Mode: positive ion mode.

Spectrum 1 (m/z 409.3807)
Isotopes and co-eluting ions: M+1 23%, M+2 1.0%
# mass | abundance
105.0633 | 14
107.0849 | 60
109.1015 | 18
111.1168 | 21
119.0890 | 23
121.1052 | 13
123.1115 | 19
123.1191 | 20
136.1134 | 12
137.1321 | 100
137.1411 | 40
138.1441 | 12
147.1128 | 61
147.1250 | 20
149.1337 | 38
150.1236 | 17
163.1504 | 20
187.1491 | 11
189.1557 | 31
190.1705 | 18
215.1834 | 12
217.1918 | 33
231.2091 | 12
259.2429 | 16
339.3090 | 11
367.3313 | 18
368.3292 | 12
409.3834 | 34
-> Ion formula probably C30H49+. May be an in-source fragment. Much of the strong signal is not assigned to this ion. Eluted at 497 s. CE 20.

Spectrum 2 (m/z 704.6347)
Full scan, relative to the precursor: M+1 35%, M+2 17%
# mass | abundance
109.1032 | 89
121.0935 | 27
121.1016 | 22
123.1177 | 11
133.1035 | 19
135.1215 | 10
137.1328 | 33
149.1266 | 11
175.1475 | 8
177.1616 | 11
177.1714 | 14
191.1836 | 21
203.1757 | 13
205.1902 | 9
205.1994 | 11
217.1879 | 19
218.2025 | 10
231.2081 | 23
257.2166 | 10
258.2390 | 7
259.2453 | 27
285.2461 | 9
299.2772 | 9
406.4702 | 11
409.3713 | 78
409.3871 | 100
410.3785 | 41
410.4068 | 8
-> Composition C48H82NO2+; not identified further. This scan alone may not settle the call. Much of the strong signal is not assigned to this ion. Eluted at 511 s. CE 20.

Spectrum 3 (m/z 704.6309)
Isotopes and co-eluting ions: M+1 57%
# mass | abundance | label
109.1000 | 13 | 
121.1021 | 8 | C9H13+
121.1076 | 3 | 
123.1207 | 9 | 
135.1186 | 8 | 
137.1311 | 25 | 
138.1338 | 6 | 
151.1450 | 6 | 
151.1546 | 3 | 
163.1462 | 10 | 
175.1456 | 4 | 
179.1741 | 17 | 
187.1494 | 4 | 
189.1590 | 11 | 
193.1952 | 8 | C14H25+
203.1785 | 10 | C15H23+
215.1779 | 3 | 
217.2011 | 3 | 
219.1997 | 4 | 
241.1862 | 4 | 
257.2292 | 6 | 
259.2426 | 15 | C19H31+
271.2439 | 8 | C20H31+
351.2279 | 3 | 
409.3844 | 100 | C30H49+
410.3759 | 18 | C29H48N+
410.3980 | 17 | C26H52NO2+
411.3961 | 8 | C30H51+
-> Ion C48H82NO2+, likely [M+NH4]+ of C48H78O2; structure open. Class: Steroids and steroid derivatives. Estimated probability 0.84. Eluted at 496 s. CE 20.
Candidates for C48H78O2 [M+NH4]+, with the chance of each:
  CCCCCC=CCC=CCC=CCCCCCCC(=O)OC1CCC2(C)C(=CCC3C2CCC2(C)C(C(C)C=CC(C)C(C)C)CCC32)C1: 0.38
  C=C(CCC(C)C1CCC2(C)C3CCC4C(C)C(OC(=O)CCCCCCCC=CCC=CCC=CCC)CCC45CC35CCC12C)C(C)C: 0.04
  something else: 0.58

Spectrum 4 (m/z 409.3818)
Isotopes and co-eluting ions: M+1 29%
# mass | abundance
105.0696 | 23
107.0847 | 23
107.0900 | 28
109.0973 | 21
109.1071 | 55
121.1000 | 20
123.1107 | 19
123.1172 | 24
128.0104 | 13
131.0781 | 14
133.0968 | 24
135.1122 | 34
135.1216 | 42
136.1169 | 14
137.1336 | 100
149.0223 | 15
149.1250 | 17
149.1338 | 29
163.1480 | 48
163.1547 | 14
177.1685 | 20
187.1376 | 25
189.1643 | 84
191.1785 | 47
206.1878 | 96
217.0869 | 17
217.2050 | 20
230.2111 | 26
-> Ion formula probably C30H49+. Much of the strong signal is not assigned to this ion. Eluted at 512 s. CE 20.

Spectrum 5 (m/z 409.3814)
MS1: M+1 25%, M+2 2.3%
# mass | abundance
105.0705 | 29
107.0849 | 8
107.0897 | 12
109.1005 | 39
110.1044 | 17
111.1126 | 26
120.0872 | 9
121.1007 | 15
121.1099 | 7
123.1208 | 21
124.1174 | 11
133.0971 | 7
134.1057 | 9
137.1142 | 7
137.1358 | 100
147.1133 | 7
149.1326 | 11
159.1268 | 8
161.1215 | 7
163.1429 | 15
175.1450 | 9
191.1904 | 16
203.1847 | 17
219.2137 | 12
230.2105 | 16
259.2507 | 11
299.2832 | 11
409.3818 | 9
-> Ion formula probably C30H49+. May be an in-source fragment. Much of the strong signal is not assigned to this ion. Eluted at 495 s. CE 20.

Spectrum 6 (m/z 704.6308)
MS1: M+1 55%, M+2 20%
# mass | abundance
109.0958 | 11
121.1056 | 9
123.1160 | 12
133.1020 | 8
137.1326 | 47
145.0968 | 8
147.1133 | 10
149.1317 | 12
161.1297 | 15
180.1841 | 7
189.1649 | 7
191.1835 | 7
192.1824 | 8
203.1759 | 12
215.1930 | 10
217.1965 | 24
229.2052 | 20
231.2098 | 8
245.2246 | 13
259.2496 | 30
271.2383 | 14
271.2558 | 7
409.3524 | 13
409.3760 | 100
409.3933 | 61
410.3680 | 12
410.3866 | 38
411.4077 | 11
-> Composition C48H82NO2+; not identified further. Eluted at 496 s. CE 20.

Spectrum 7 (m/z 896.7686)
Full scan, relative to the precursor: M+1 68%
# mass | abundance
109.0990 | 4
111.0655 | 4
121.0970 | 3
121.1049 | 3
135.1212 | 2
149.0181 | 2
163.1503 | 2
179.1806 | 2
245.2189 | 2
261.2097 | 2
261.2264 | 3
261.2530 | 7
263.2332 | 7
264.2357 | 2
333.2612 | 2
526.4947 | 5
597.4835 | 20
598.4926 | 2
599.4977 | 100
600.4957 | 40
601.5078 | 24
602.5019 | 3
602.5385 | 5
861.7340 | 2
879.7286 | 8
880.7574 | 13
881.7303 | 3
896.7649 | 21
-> Composition C57H102NO6+; not identified further. This scan alone may not settle the call. Eluted at 481 s. CE 20.

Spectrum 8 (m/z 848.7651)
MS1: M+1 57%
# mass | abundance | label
109.0991 | 4 | 
111.1246 | 3 | 
137.1402 | 2 | 
145.0957 | 3 | 
161.1342 | 3 | 
179.1823 | 2 | 
239.2392 | 7 | 
263.2360 | 6 | C18H31O+
313.2649 | 6 | 
505.8022 | 3 | 
549.5001 | 2 | 
551.5005 | 44 | C35H67O4+
552.5081 | 21 | 
552.7313 | 9 | 
553.5238 | 4 | 
554.5450 | 2 | 
575.1403 | 4 | 
575.4546 | 4 | 
575.5043 | 100 | C37H67O4+
575.5521 | 7 | 
576.4636 | 14 | 
576.5060 | 50 | 
576.5237 | 20 | C33H70NO6+
577.2007 | 2 | 
577.5097 | 11 | 
600.3209 | 2 | 
813.7351 | 3 | 
848.7542 | 16 | 
-> Composition C53H102NO6+; not identified further. Class: Glycerolipids. This scan alone may not settle the call. Estimated probability 0.96. Eluted at 508 s. CE 20.

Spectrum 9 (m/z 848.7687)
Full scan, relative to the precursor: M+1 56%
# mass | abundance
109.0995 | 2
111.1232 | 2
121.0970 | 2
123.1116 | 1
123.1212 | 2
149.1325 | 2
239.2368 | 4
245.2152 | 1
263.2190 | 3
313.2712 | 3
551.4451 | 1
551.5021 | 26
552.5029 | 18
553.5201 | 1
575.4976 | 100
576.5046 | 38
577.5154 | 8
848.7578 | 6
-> Composition C53H102NO6+; not identified further. This scan alone may not settle the call. Much of the strong signal is not assigned to this ion. Eluted at 510 s. CE 20.

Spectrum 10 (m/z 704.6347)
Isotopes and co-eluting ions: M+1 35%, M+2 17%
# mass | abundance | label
107.0873 | 5 | 
109.1007 | 18 | C8H13+
119.0839 | 5 | 
123.1117 | 11 | 
133.1068 | 16 | 
137.1340 | 27 | 
138.1380 | 5 | 
149.1368 | 7 | 
163.1550 | 10 | 
165.1646 | 10 | C12H21+
177.1629 | 41 | C13H21+
179.1718 | 5 | 
191.1797 | 19 | C14H23+
191.1918 | 6 | 
203.1850 | 8 | 
205.1992 | 7 | 
217.1952 | 21 | C16H25+
229.1972 | 5 | 
231.2085 | 58 | 
232.2137 | 6 | 
257.2333 | 7 | 
258.2388 | 13 | 
259.2372 | 8 | 
259.2534 | 12 | 
271.2461 | 16 | 
285.2542 | 5 | 
409.3827 | 100 | C30H49+
410.3837 | 39 | 
-> Ion C48H82NO2+, likely [M+NH4]+ of C48H78O2; structure open. This scan alone may not settle the call. Estimated probability 0.74. Eluted at 512 s. CE 20.

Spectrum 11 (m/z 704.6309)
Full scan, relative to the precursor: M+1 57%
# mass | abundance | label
109.1009 | 6 | C8H13+
123.1160 | 4 | C9H15+
123.1217 | 4 | 
133.1044 | 3 | 
135.1173 | 7 | C10H15+
137.1290 | 12 | 
137.1367 | 12 | 
138.1394 | 4 | 
149.1319 | 4 | 
149.1413 | 3 | 
151.1310 | 11 | 
173.1323 | 3 | 
179.1785 | 4 | 
179.1862 | 6 | 
189.1597 | 11 | 
191.1773 | 7 | 
203.1833 | 3 | 
204.1908 | 3 | 
217.1928 | 9 | 
243.3078 | 3 | 
258.2323 | 3 | 
259.2421 | 6 | C19H31+
260.2465 | 6 | 
271.2401 | 4 | 
287.2705 | 3 | 
409.3824 | 100 | C30H49+
410.3589 | 4 | 
410.3873 | 23 | 
-> Ion C48H82NO2+, likely [M+NH4]+ of C48H78O2; structure open. Class: Steroids and steroid derivatives. Estimated probability 0.83. Eluted at 495 s. CE 20.
Candidates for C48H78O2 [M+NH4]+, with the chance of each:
  C=C(CCC(C)C1CCC2(C)C3CCC4C(C)C(OC(=O)CCCCCCCC=CCC=CCC=CCC)CCC45CC35CCC12C)C(C)C: 0.14
  CCC=CCC=CCC=CCCCCCCCC(=O)OC1CCC2(C)C(CCC3(C)C2CC=C2C4CC(C)(C)CCC4(C)CCC23C)C1(C)C: 0.06
  C=C(C)C(C)CCC(C)C1CCC2(C)C3CCC4C(C)C(OC(=O)CCCCCCCC=CCC=CCC=CCC)CCC45CC35CCC12C: 0.04
  something else: 0.76

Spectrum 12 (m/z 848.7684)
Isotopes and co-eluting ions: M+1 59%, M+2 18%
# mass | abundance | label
121.1032 | 2 | 
123.1178 | 1 | 
124.1227 | 2 | 
133.1040 | 2 | 
137.1329 | 2 | 
161.1235 | 1 | 
175.1351 | 16 | C12H17N+•
239.2380 | 3 | 
263.2198 | 8 | 
263.2369 | 2 | 
378.2426 | 1 | 
551.4879 | 48 | 
551.5215 | 13 | 
552.4949 | 23 | C34H66NO4+
552.5308 | 3 | 
553.5085 | 1 | 
553.5281 | 2 | 
555.5287 | 2 | 
575.3463 | 1 | 
575.4257 | 2 | 
575.5019 | 100 | C37H67O4+
576.4908 | 33 | 
576.5161 | 14 | C33H70NO6+
576.5494 | 2 | 
577.5148 | 14 | 
578.4056 | 1 | 
578.4974 | 1 | 
578.5466 | 1 | 
-> Composition C53H102NO6+; not identified further. Class: Glycerolipids. This scan alone may not settle the call. Estimated probability 0.96. Eluted at 511 s. CE 20.

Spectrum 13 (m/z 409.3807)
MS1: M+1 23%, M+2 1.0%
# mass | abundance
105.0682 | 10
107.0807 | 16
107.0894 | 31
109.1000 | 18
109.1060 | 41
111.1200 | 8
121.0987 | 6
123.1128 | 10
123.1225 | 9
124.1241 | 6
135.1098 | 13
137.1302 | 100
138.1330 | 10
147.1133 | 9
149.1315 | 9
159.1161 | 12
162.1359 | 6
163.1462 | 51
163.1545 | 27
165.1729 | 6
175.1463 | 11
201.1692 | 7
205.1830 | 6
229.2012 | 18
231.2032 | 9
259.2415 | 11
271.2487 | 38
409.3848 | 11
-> Ion formula probably C30H49+. May be an in-source fragment. Much of the strong signal is not assigned to this ion. Eluted at 496 s. CE 20.

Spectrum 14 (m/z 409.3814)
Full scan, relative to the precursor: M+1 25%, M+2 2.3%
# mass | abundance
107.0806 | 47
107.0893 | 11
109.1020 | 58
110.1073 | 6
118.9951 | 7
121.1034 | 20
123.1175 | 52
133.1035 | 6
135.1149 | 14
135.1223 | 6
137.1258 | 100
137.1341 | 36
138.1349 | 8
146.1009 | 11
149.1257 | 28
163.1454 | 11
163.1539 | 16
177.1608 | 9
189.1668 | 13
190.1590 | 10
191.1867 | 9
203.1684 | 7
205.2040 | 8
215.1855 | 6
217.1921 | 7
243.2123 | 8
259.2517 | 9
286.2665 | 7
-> Composition C30H49+; not identified further. May be an in-source fragment. Much of the strong signal is not assigned to this ion. Eluted at 495 s. CE 20.

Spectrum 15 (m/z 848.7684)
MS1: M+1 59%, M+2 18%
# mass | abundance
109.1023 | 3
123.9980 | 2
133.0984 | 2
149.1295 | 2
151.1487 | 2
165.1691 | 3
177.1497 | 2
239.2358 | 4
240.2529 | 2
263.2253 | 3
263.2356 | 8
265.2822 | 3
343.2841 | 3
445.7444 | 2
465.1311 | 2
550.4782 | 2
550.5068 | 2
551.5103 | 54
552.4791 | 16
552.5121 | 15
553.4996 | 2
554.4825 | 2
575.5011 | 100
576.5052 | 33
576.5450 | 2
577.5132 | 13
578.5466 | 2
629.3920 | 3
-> Composition C53H102NO6+; not identified further. This scan alone may not settle the call. Eluted at 511 s. CE 20.

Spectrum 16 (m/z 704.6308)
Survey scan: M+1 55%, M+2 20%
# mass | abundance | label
109.0994 | 18 | 
123.1112 | 7 | 
123.1247 | 5 | 
133.1013 | 21 | C10H13+
137.1329 | 44 | C10H17+
138.1374 | 14 | 
149.1284 | 11 | 
151.1494 | 5 | 
163.1493 | 7 | 
175.1526 | 5 | 
179.1799 | 7 | C13H23+
189.1658 | 7 | 
191.1842 | 11 | 
203.1842 | 9 | 
215.1781 | 8 | C16H23+
229.1937 | 6 | C17H25+
231.2084 | 6 | 
245.2177 | 7 | 
248.2462 | 6 | 
257.2405 | 5 | 
259.2365 | 10 | 
259.2647 | 7 | C16H35O2+
271.2334 | 5 | 
271.2502 | 5 | 
314.2803 | 7 | 
409.3845 | 100 | C30H49+
409.4118 | 14 | 
410.3841 | 32 | 
-> [M+NH4]+ of C48H78O2; a weak lead is CCC=CCC=CCC=CCC=CCCCCCC(=O)OC1CCC2(C)C(=CCC3C2CCC2(C)C(C(C)CCC(CC)C(C)C)CCC32)C1 or something close to it. Class: Steroids and steroid derivatives. Estimated probability 0.51. Eluted at 497 s. CE 20.
Candidates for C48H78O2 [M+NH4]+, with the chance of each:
  CCC=CCC=CCC=CCC=CCCCCCC(=O)OC1CCC2(C)C(=CCC3C2CCC2(C)C(C(C)CCC(CC)C(C)C)CCC32)C1: 0.39
  something else: 0.61

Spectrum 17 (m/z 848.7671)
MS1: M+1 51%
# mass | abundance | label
109.1029 | 2 | 
123.1115 | 4 | 
207.1402 | 1 | 
239.2325 | 9 | 
245.2345 | 3 | 
263.2387 | 4 | C18H31O+
313.2721 | 2 | 
314.2658 | 1 | 
395.2445 | 1 | 
549.4955 | 2 | 
551.4848 | 13 | 
551.5096 | 29 | 
552.4919 | 6 | 
552.5125 | 5 | 
553.4974 | 3 | 
557.9879 | 8 | 
575.5001 | 100 | C37H67O4+
576.4379 | 1 | 
576.5022 | 39 | 
576.5320 | 8 | C37H70NO3+
577.4885 | 4 | 
577.5143 | 7 | 
578.5226 | 2 | 
592.7456 | 3 | 
813.7488 | 2 | 
-> Composition C53H102NO6+; not identified further. Class: Glycerolipids. This scan alone may not settle the call. Estimated probability 0.97. Eluted at 509 s. CE 20.

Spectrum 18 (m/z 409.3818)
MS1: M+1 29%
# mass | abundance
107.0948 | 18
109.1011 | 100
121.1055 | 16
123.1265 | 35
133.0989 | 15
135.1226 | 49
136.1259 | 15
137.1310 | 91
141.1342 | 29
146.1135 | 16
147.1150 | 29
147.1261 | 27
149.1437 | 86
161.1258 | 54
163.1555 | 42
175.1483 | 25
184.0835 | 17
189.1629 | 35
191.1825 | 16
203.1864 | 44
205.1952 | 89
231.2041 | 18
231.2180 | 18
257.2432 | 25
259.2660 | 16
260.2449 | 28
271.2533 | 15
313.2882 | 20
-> Ion formula probably C30H49+. Much of the strong signal is not assigned to this ion. Eluted at 512 s. CE 20.

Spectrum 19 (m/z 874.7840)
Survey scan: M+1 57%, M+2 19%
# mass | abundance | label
109.1046 | 3 | 
123.1185 | 3 | 
137.1386 | 3 | 
175.1422 | 5 | 
239.2418 | 3 | 
245.2366 | 3 | 
247.2458 | 4 | 
263.2268 | 8 | 
264.2541 | 4 | 
320.2576 | 3 | 
320.2815 | 6 | C17H38NO4+
337.2624 | 4 | 
340.2837 | 2 | 
575.4542 | 5 | 
575.4899 | 59 | C36H65NO4+•
575.5201 | 27 | 
576.5050 | 44 | 
577.5184 | 100 | C37H69O4+
578.5228 | 43 | 
579.5185 | 13 | 
594.2830 | 4 | 
601.5157 | 55 | C39H69O4+
602.5207 | 39 | 
603.5154 | 47 | 
603.5780 | 3 | 
858.7316 | 3 | 
858.7590 | 4 | 
874.7827 | 29 | C55H104NO6+ precursor
-> Composition C55H104NO6+; not identified further. Class: Glycerolipids. This scan alone may not settle the call. Estimated probability 0.96. Eluted at 512 s. CE 20.

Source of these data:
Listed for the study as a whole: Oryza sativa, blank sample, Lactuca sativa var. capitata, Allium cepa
Mass spectrometer: Waters Xevo G2 Q-Tof
This injection: tissue: leaf, stem; organism: Arctium lappa; growth med: soil (promix and vermiculite); cultivar: Ooura futogobou
Data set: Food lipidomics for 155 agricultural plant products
